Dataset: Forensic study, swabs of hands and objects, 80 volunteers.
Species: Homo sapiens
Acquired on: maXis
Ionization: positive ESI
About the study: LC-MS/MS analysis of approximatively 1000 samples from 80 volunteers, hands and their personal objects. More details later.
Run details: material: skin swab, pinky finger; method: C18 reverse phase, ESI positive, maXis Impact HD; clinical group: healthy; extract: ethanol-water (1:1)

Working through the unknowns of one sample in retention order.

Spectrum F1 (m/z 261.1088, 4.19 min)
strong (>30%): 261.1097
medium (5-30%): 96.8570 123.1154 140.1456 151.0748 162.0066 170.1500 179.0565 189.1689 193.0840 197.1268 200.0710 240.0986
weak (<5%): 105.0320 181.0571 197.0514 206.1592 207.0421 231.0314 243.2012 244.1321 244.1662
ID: Tentative composition C13H18NaO4+. Another ion of the same compound would help confirm this.

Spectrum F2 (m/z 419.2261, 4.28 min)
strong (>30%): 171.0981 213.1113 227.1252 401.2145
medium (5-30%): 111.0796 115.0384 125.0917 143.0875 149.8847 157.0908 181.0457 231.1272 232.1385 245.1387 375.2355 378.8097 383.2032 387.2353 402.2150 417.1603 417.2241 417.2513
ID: Tentative composition C20H35O9+. This scan alone may not settle the call. Much of the strong signal is not assigned to this ion.

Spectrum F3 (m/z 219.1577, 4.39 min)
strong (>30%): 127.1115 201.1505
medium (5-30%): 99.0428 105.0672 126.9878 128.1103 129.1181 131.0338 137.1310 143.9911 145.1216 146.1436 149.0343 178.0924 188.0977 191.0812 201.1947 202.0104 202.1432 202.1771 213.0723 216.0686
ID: The ion is C11H23O4+. Much of the strong signal is not assigned to this ion.

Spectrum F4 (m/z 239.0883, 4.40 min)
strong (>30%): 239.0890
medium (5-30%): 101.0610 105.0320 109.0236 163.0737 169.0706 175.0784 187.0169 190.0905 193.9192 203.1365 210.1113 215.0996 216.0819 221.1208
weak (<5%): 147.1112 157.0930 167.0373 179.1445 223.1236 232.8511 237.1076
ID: Tentative composition C10H16NaO5+. Another ion of the same compound would help confirm this.

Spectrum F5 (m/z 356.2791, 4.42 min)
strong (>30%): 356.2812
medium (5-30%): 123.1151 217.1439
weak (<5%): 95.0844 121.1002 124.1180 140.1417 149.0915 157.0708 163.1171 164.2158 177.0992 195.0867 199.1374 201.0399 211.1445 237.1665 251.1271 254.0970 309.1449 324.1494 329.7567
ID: Tentative composition C20H38NO4+.

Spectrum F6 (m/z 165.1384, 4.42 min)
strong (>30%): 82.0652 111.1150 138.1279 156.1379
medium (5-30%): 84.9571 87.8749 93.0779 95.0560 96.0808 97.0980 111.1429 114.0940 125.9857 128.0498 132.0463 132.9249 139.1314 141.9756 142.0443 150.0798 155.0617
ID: Tentative composition C10H17N2+. Much of the strong signal is not assigned to this ion.

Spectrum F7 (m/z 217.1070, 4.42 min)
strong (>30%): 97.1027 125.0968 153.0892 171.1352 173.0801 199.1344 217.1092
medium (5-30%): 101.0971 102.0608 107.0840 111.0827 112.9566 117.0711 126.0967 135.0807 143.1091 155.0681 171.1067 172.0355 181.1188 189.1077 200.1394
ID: Tentative composition C10H17O5+.

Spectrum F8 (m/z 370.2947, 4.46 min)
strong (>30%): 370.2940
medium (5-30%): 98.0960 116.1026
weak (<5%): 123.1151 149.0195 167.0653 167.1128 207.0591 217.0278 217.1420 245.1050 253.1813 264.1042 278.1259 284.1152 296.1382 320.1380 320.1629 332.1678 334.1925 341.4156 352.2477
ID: Tentative composition C21H40NO4+.
